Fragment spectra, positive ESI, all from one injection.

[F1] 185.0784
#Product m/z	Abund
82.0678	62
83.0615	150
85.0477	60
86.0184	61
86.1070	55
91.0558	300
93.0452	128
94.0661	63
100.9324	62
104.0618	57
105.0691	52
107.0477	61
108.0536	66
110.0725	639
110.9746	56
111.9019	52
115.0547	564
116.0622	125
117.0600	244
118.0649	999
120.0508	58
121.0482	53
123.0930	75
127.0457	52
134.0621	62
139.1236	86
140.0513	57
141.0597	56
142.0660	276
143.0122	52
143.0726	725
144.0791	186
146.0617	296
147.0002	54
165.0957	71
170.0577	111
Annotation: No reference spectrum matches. Formula: undetermined. Retention 0.8 min.

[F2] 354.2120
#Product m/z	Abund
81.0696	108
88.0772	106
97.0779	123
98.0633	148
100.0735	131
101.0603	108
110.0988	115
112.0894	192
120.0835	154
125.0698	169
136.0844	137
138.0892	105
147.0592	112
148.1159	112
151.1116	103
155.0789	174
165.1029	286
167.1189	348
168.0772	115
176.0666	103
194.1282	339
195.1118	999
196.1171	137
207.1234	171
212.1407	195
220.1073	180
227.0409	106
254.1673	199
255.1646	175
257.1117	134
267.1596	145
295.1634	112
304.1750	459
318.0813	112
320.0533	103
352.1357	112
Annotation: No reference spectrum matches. Formula: undetermined. Small ions: 97.0779 C5H9N2+, 88.0772 C4H10NO+. Retention 1.3 min.

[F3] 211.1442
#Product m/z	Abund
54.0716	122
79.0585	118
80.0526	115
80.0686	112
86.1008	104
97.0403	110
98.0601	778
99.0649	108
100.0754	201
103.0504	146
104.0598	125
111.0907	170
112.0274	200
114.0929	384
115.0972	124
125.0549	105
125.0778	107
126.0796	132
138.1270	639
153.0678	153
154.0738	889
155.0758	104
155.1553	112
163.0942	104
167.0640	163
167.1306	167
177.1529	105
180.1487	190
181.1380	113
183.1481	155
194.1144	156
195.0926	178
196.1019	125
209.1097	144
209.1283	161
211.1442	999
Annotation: Tentative composition C11H19N2O2+. May be an in-source fragment. Retention 3.9 min.
Peaks: 211.1442 = C11H19N2O2+ (precursor) | 183.1481 = C10H19N2O+ (CO lost) | 155.1553 = C9H19N2+ (C2O2 lost) | 153.0678 = C7H9N2O2+ (C4H10 lost) | 138.1270 = C9H16N+ (C2H3NO2 lost) | 114.0929 = C6H12NO+ (C5H7NO lost) | 111.0907 = C6H11N2+ (C5H8O2 lost) | 103.0504 = C3H7N2O2+ (C8H12 lost) | 100.0754 = C5H10NO+ (C6H9NO lost) | 98.0601 = C5H8NO+ (C6H11NO lost) | 97.0403 = C4H5N2O+ (C7H14O lost)

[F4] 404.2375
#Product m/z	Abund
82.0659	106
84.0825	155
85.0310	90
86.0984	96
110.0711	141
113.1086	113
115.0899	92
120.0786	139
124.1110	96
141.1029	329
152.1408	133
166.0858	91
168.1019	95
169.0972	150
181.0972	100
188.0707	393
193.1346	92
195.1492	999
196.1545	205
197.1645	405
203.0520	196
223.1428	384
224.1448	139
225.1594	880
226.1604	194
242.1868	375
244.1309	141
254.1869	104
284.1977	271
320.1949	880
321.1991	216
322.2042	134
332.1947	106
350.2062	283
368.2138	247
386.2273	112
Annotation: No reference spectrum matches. Formula: undetermined. Losses from the precursor: H2O to 386.2273, 3 H2O to 350.2062, C6H10O5 to 242.1868. Small ions: 113.1086 C6H13N2+, 86.0984 C5H12N+, 84.0825 C5H10N+, 82.0659 C5H8N+. Commonly read as 84.0825 (lysine or pipecolate immonium), though other structures fit. Retention 0.7 min.

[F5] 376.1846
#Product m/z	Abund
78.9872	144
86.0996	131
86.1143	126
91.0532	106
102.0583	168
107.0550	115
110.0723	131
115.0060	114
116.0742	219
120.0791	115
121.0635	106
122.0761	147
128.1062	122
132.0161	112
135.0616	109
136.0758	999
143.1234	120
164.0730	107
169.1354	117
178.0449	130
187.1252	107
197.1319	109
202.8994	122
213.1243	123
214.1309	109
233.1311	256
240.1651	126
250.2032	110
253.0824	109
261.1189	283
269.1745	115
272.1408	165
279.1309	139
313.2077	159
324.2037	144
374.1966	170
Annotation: Ion C19H26N3O5+, likely [M+H]+ of C19H25N3O5; structure open. A better scan would help confirm this. Retention 1.5 min.
Peaks: 272.1408 = C15H18N3O2+ (C4H8O3 lost) | 253.0824 = C11H13N2O5+ (C8H13N lost) | 213.1243 = C10H17N2O3+ (C9H9NO2 lost) | 197.1319 = C15H17+ (C4H9N3O5 lost) | 187.1252 = C12H15N2+ (C7H11NO5 lost) | 178.0449 = C4H8N3O5+ (C15H18 lost) | 169.1354 = C9H17N2O+ | 164.0730 = C9H10NO2+ | 136.0758 = C8H10NO+ | 128.1062 = C7H14NO+ | 110.0723 = C5H8N3+ | 91.0532 = C7H7+
Ranked candidates for C19H25N3O5 [M+H]+: Pro-Tyr-Pro, O=C(NC(Cc1ccc(O)cc1)C(=O)N1CCCC1C(=O)O)C1CCCN1: 31% | something else: 69%

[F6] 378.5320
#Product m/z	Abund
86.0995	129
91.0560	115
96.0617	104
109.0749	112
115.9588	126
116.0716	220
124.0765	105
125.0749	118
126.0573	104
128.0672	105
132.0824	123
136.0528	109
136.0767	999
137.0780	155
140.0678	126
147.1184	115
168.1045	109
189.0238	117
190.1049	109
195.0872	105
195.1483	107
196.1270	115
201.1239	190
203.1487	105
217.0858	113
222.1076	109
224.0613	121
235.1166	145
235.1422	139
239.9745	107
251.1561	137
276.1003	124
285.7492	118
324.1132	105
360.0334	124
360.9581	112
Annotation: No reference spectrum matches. Formula: undetermined. Small ions: 126.0573 C6H8NO2+, 116.0716 C5H10NO2+. Retention 3.4 min.

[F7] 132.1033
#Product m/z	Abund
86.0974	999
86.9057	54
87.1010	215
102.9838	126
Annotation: Ion C6H14NO2+, likely [M+H]+ of C6H13NO2; structure open. Likely class: Carboxylic acids and derivatives. Retention 0.3 min.
Peaks: 86.0974 = C5H12N+ (CH2O2 lost)
Ranked candidates for C6H13NO2 [M+H]+: Leucine, CC(C)CC(N)C(=O)O: 30% | something else: 70%

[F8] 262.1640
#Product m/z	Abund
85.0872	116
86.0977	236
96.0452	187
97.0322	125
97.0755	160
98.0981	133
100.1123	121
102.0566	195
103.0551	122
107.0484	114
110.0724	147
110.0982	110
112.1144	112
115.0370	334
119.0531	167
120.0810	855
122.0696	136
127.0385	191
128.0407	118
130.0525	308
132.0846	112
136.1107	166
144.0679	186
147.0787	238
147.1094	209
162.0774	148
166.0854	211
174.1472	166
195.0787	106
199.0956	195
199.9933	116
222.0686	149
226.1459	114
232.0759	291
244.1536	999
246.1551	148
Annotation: Ion C12H24NO5+, likely [M+H]+ of C12H23NO5; structure open. Likely class: Organooxygen compounds. A better scan would help confirm this. Retention 0.5 min.
Peaks: 244.1536 = C12H22NO4+ (H2O lost) | 226.1459 = C12H20NO3+ (2 H2O lost) | 199.0956 = C10H15O4+ (C2H9NO lost) | 166.0854 = C9H12NO2+ (C3H12O3 lost) | 162.0774 = C6H12NO4+ (C6H12O lost) | 127.0385 = C6H7O3+ (C6H17NO2 lost) | 120.0810 = C8H10N+ (C4H14O5 lost) | 110.0982 = C7H12N+ (C5H12O5 lost) | 107.0484 = C7H7O+ (C5H17NO4 lost) | 103.0551 = C8H7+ (C4H17NO5 lost) | 102.0566 = C4H8NO2+ (C8H16O3 lost) | 100.1123 = C6H14N+ (C6H10O5 lost) | 98.0981 = C6H12N+ (C6H12O5 lost) | 96.0452 = C5H6NO+ (C7H18O4 lost) | 86.0977 = C5H12N+ (C7H12O5 lost)
Ranked candidates for C12H23NO5 [M+H]+: OC1COC(O)(CNC2CCCCC2)C(O)C1O (in silico): 4% | 3-(cyclohexylamino)-6-(hydroxymethyl)oxane-2,4,5-triol, OCC1OC(O)C(NC2CCCCC2)C(O)C1O: 3% | OCC1OC(O)(CNC2CCCCC2)C(O)C1O (in silico): 3% | 2-(cyclohexylamino)-6-(hydroxymethyl)oxane-3,4,5-triol, OCC1OC(NC2CCCCC2)C(O)C(O)C1O: 3% | 2-(cyclohexylamino)-2-(hydroxymethyl)oxane-3,4,5-triol, OCC1(NC2CCCCC2)OCC(O)C(O)C1O: 3% | something else: 84%

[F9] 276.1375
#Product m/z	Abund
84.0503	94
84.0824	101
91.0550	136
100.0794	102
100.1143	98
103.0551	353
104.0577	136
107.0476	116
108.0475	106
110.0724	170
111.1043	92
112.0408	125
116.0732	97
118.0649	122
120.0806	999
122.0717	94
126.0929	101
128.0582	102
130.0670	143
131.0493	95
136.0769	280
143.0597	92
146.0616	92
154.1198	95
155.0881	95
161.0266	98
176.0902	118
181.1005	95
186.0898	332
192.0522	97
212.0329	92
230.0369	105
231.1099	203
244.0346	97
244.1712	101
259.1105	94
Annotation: Tentative composition C14H18N3O3+. A better scan would help confirm this. Retention 0.9 min.
Peaks: 259.1105 = C14H15N2O3+ (NH3 lost) | 186.0898 = C7H12N3O3+ (C7H6 lost) | 146.0616 = C9H8NO+ (C5H10N2O2 lost) | 143.0597 = C9H7N2+ (C5H11NO3 lost) | 136.0769 = C8H10NO+ (C6H8N2O2 lost) | 131.0493 = C9H7O+ (C5H11N3O2 lost) | 130.0670 = C9H8N+ (C5H10N2O3 lost) | 126.0929 = C7H12NO+ (C7H6N2O2 lost) | 122.0717 = C6H8N3+ (C8H10O3 lost) | 120.0806 = C8H10N+ (C6H8N2O3 lost) | 118.0649 = C8H8N+ (C6H10N2O3 lost) | 112.0408 = C5H6NO2+ (C9H12N2O lost) | 110.0724 = C5H8N3+ (C9H10O3 lost) | 103.0551 = C8H7+ (C6H11N3O3 lost) | 100.1143 = C6H14N+ (C8H4N2O3 lost) | 91.0550 = C7H7+ (C7H11N3O3 lost) | 84.0824 = C5H10N+ (C9H8N2O3 lost)
Ranked candidates for C14H17N3O3 [M+H]+: Cyclo(S-Phe-S-Gln), NC(=O)CCC1NC(=O)C(Cc2ccccc2)NC1=O: 46% | something else: 54%

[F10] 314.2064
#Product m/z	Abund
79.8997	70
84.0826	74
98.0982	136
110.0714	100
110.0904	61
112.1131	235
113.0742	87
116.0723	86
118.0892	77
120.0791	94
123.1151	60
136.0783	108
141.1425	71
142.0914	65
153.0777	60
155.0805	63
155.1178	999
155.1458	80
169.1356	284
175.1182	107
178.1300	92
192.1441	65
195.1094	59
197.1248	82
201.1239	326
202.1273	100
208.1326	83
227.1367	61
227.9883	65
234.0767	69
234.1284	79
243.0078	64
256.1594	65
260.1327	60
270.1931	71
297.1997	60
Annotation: Tentative composition C15H28N3O4+. Retention 3.4 min.
Peaks: 208.1326 = C12H18NO2+ (C3H10N2O2 lost) | 201.1239 = C9H17N2O3+ (C6H11NO lost) | 169.1356 = C9H17N2O+ (C6H11NO3 lost) | 155.1178 = C8H15N2O+ (C7H13NO3 lost) | 155.0805 = C7H11N2O2+ (C8H17NO2 lost) | 116.0723 = C5H10NO2+ (C10H18N2O2 lost) | 112.1131 = C7H14N+ | 110.0714 = C5H8N3+ | 98.0982 = C6H12N+ | 84.0826 = C5H10N+

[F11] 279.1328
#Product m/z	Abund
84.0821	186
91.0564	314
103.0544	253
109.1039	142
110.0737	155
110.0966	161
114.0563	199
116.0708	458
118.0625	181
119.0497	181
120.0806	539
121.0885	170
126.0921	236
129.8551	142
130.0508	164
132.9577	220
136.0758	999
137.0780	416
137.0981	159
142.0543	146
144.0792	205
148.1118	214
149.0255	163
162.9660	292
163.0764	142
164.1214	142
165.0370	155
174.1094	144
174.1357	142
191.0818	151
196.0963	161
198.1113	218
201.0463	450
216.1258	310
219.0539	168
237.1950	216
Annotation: [M+H]+ of C14H18N2O4; probably tyrosyl-proline, NC(Cc1ccc(O)cc1)C(=O)N1CCCC1C(=O)O or a near isomer. Likely class: Carboxylic acids and derivatives. A better scan would help confirm this. Retention 0.8 min.
Peaks: 198.1113 = C10H16NO3+ (C4H3NO lost) | 196.0963 = C10H14NO3+ (C4H5NO lost) | 191.0818 = C10H11N2O2+ (C4H8O2 lost) | 163.0764 = C10H11O2+ (C4H8N2O2 lost) | 149.0255 = C8H5O3+ (C6H14N2O lost) | 148.1118 = C10H14N+ (C4H5NO4 lost) | 137.0981 = C9H13O+ (C5H6N2O3 lost) | 136.0758 = C8H10NO+ (C6H9NO3 lost) | 130.0508 = C5H8NO3+ (C9H11NO lost) | 126.0921 = C7H12NO+ (C7H7NO3 lost) | 120.0806 = C8H10N+ (C6H9NO4 lost) | 119.0497 = C8H7O+ (C6H12N2O3 lost) | 116.0708 = C5H10NO2+ (C9H9NO2 lost) | 114.0563 = C5H8NO2+ (C9H11NO2 lost) | 110.0966 = C7H12N+ (C7H7NO4 lost) | 103.0544 = C8H7+ (C6H12N2O4 lost) | 91.0564 = C7H7+ (C7H12N2O4 lost) | 84.0821 = C5H10N+ (C9H9NO4 lost)
Ranked candidates for C14H18N2O4 [M+H]+: tyrosyl-proline, NC(Cc1ccc(O)cc1)C(=O)N1CCCC1C(=O)O: 80% | something else: 20%

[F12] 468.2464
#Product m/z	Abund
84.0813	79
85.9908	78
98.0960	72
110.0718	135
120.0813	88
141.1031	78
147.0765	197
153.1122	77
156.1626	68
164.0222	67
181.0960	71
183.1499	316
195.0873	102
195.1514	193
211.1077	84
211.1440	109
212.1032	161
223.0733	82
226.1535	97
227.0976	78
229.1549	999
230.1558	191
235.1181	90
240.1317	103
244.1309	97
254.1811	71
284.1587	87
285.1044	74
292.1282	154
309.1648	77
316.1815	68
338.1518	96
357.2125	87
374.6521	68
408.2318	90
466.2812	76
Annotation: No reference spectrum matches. Formula: undetermined. Small ions: 98.0960 C6H12N+, 84.0813 C5H10N+. Retention 3.5 min.

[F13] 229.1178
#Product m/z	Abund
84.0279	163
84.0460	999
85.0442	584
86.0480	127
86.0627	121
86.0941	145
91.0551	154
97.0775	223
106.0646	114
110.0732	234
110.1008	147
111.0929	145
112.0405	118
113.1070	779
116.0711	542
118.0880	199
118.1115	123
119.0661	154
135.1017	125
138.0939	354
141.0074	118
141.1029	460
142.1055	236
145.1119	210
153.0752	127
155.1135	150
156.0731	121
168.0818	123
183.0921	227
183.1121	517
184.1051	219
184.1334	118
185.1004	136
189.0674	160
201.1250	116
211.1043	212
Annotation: Tentative composition C10H17N2O4+. Retention 1.0 min.
Peaks: 201.1250 = C9H17N2O3+ (CO lost) | 183.1121 = C9H15N2O2+ (CH2O2 lost) | 141.1029 = C7H13N2O+ (C3H4O3 lost) | 135.1017 = C6H15O3+ (C4H2N2O lost) | 118.0880 = C5H12NO2+ (C5H5NO2 lost) | 116.0711 = C5H10NO2+ (C5H7NO2 lost) | 113.1070 = C6H13N2+ (C4H4O4 lost) | 112.0405 = C5H6NO2+ (C5H11NO2 lost) | 111.0929 = C6H11N2+ (C4H6O4 lost) | 106.0646 = C7H8N+ (C3H9NO4 lost) | 97.0775 = C5H9N2+ (C5H8O4 lost) | 91.0551 = C7H7+ (C3H10N2O4 lost) | 84.0460 = C4H6NO+ (C6H11NO3 lost)
Ranked candidates for C10H16N2O4 [M+H]+: Pyroglutamylvaline, CC(C)C(NC(=O)C1CCC(=O)N1)C(=O)O: 10% | something else: 90%

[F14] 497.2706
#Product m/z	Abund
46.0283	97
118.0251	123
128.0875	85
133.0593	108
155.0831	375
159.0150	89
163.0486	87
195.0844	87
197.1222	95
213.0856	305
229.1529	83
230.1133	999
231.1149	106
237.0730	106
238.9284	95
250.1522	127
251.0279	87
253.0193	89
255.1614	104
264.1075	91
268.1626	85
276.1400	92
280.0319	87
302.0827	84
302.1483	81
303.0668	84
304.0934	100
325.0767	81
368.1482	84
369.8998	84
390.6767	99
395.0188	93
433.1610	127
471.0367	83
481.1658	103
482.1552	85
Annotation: [M+H]+ of C22H36N6O7; a weak lead is CCC(C)C(NC(=O)C1CCCN1C(=O)CN)C(=O)N1CCCC1C(=O)NC(CC(N)=O)C(=O)O or something close to it. Likely class: Polypeptides. A better scan would help confirm this. Retention 2.5 min.
Peaks: 368.1482 = C16H22N3O7+ (C6H15N3 lost) | 325.0767 = C12H13N4O7+ (C10H24N2 lost) | 304.0934 = C9H14N5O7+ (C13H23N lost) | 303.0668 = C8H11N6O7+ (C14H26 lost) | 276.1400 = C19H18NO+ | 268.1626 = C8H22N5O5+ | 253.0193 = C8H5N4O6+ | 251.0279 = C10H7N2O6+ | 250.1522 = C8H20N5O4+ | 230.1133 = C9H16N3O4+ | 229.1529 = C11H21N2O3+ | 155.0831 = C7H11N2O2+ | 46.0283 = CH4NO+
Ranked candidates for C22H36N6O7 [M+H]+: CCC(C)C(NC(=O)C1CCCN1C(=O)CN)C(=O)N1CCCC1C(=O)NC(CC(N)=O)C(=O)O: 27% | CC(C)CC(NC(=O)C1CCCN1C(=O)CN)C(=O)N1CCCC1C(=O)NC(CC(N)=O)C(=O)O (in silico): 8% | something else: 65%

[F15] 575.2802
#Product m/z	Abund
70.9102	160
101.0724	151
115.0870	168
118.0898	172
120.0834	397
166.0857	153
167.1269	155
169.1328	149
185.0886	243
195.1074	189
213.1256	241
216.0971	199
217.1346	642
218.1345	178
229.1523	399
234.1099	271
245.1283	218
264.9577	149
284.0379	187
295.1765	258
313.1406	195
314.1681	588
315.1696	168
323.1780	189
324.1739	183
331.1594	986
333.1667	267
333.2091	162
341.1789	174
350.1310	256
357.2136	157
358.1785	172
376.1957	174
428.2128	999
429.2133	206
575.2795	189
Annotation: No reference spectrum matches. Formula: undetermined. Small ions: 115.0870 C5H11N2O+, 101.0724 C4H9N2O+. Retention 3.2 min.

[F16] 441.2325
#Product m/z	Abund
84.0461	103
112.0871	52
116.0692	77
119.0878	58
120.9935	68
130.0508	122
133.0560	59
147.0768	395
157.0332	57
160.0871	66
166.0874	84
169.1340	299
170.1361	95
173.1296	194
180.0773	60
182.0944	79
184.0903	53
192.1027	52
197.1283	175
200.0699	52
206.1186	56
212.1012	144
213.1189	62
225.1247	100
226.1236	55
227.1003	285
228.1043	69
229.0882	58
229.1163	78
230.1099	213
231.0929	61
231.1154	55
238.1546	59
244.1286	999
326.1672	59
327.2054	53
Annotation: Ion C20H33N4O7+, likely [M+H]+ of C20H32N4O7; structure open. Retention 1.6 min.
Peaks: 327.2054 = C15H27N4O4+ (C5H6O3 lost) | 244.1286 = C10H18N3O4+ (C10H15NO3 lost) | 238.1546 = C12H20N3O2+ | 229.1163 = C5H17N4O6+ | 229.0882 = C14H13O3+ | 227.1003 = C5H15N4O6+ | 226.1236 = C15H16NO+ | 225.1247 = C11H17N2O3+ | 213.1189 = C5H17N4O5+ | 206.1186 = C12H16NO2+ | 197.1283 = C10H17N2O2+ | 192.1027 = C11H14NO2+ | 180.0773 = C8H10N3O2+ | 173.1296 = C8H17N2O2+ | 169.1340 = C9H17N2O+ | 166.0874 = C9H12NO2+ | 160.0871 = C9H10N3+ | 147.0768 = C5H11N2O3+ | 130.0508 = C5H8NO3+ | 119.0878 = C9H11+ | 112.0871 = C5H10N3+ | 84.0461 = C4H6NO+
Ranked candidates for C20H32N4O7 [M+H]+: CC(C)C(NC(=O)C1CCCN1)C(=O)NC(CCC(=O)O)C(=O)N1CCCC1C(=O)O (in silico): 11% | something else: 89%

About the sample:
Source: Staphylococcus aureus
MS platform: maxis
Preparation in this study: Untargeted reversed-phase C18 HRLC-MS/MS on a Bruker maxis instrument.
Medium: RPMI
Data set: UCSD U01 iARM Preliminary Metabolomics Untargeted RP-C18
Repository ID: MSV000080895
